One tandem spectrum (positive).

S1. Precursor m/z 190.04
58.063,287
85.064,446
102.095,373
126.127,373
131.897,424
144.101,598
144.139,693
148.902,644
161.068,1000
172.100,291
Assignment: Likely inorganic or metal-containing ion. This scan alone may not settle the call. Estimated probability 0.78. Retention time: 2.9 min.

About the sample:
Organism: Mus musculus
Mass spectrometer: ABI Sciex 5600 TripleTOF
Treatment: none (chow diet)
Material: serum
Genotype: Ahr heterozygous (Ahr+/-)
Sample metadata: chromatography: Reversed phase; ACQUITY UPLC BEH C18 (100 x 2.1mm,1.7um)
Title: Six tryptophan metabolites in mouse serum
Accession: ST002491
